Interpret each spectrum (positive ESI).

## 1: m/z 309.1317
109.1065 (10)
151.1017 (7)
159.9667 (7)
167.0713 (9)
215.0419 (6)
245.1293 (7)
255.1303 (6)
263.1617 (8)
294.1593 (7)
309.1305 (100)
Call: Ion formula probably C14H22NaO6+. A better scan would help confirm this. Elutes at 4.5 min.

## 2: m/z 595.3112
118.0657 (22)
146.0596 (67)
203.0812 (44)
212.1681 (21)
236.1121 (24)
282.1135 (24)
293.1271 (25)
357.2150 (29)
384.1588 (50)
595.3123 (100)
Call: By mass alone: 118.0657 C8H8N+. No formula scored well. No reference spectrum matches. Elutes at 5.2 min.

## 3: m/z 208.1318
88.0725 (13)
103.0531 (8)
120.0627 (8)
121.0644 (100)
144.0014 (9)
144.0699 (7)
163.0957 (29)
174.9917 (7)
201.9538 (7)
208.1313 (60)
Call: Ion formula probably C12H18NO2+. This spectrum alone may not be enough to confirm it. Elutes at 0.8 min.
Peaks: 103.0531 C8H7+ (loss of C4H11NO2); 121.0644 C8H9O+ (loss of C4H9NO); 208.1313 precursor

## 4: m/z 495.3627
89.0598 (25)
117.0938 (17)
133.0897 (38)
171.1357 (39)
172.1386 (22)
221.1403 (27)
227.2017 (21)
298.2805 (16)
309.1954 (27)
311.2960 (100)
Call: By mass alone: 89.0598 C4H9O2+. No formula scored well. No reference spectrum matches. Elutes at 7.8 min.

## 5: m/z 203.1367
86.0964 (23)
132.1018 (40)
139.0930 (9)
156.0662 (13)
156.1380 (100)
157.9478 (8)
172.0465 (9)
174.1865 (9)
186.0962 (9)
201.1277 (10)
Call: No formula scored well. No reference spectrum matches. Elutes at 0.8 min.

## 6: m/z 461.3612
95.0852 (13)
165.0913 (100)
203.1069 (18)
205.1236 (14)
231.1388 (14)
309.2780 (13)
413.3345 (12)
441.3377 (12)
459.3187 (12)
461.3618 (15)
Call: [M+H]+ of C29H48O4; a weak lead is 13'-carboxy-alpha-tocopherol, Cc1c(C)c2c(c(C)c1O)CCC(C)(CCCC(C)CCCC(C)CCCC(C)C(=O)O)O2 or something close to it. Class: Prenol lipids. Elutes at 7.7 min.
Peaks: 95.0852 C7H11+; 165.0913 C10H13O2+; 203.1069 C13H15O2+; 231.1388 C15H19O2+; 309.2780 C20H37O2+ (loss of C9H12O2); 461.3618 precursor
Possible structures for C29H48O4 [M+H]+ (probability): 13'-carboxy-alpha-tocopherol, Cc1c(C)c2c(c(C)c1O)CCC(C)(CCCC(C)CCCC(C)CCCC(C)C(=O)O)O2, p=0.59; none of these, p=0.41

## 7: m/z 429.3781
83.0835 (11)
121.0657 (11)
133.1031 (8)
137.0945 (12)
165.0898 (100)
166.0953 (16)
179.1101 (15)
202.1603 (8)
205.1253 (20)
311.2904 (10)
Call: No formula scored well. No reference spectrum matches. Elutes at 8.1 min.

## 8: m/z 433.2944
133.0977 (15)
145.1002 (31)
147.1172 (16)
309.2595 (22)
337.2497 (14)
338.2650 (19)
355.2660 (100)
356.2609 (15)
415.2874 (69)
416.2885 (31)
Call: Ion formula probably C26H41O5+. A better scan would help confirm this. Elutes at 6.0 min.

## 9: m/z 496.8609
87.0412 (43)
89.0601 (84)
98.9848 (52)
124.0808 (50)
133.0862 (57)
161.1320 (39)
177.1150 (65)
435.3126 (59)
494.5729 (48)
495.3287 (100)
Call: By mass alone: 161.1320 C12H17+, 133.0862 C6H13O3+, 89.0601 C4H9O2+. No formula scored well. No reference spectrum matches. Elutes at 7.6 min.

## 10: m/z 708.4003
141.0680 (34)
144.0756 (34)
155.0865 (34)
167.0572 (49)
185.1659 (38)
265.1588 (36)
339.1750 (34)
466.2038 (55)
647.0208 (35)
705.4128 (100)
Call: By mass alone: 144.0756 C5H10N3O2+. No formula scored well. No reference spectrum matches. Elutes at 4.7 min.

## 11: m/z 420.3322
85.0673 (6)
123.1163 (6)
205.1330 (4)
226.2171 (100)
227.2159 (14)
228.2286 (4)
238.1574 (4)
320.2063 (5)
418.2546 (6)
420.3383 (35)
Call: By mass alone: 123.1163 C9H15+. Ranked ion formulas (unconfirmed): C22H46NO6+ 0.17. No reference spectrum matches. Elutes at 5.4 min.

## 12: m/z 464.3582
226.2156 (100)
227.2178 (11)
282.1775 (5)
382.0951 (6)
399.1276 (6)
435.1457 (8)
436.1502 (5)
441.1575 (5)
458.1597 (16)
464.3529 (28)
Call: Ion formula probably C24H50NO7+. Elutes at 5.4 min.
Peaks: 226.2156 C14H28NO+; 464.3529 precursor
Possible structures for C24H49NO7 [M+H]+ (probability): CCCCCCCCCCCC(=O)NCCOCCOCCOCCOCCOCCO, p=0.14; none of these, p=0.86

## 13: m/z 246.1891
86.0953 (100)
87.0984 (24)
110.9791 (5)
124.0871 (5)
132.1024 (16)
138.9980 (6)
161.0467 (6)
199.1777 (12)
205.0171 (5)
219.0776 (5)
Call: Likely formula C12H24N2O3 ([M+H]+, ion C12H25N2O3+). Class: Carboxylic acids and derivatives. What was isolated is the M+1 isotope of that ion. Elutes at 2.3 min.

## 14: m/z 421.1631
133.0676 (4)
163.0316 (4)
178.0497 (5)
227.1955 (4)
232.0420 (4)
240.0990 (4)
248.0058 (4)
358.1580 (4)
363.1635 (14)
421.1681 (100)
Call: No formula scored well. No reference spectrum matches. Elutes at 2.6 min.

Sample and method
Source: Homo sapiens
MS platform: maXis
Study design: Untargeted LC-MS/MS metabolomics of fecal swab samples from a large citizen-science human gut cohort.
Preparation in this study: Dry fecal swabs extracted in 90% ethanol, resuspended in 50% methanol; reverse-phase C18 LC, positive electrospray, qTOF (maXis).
Clinical group: unhealthy (not otherwise specified)
Extract: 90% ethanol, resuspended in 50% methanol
Material: feces
Project: AmericanGut3K dataset
MassIVE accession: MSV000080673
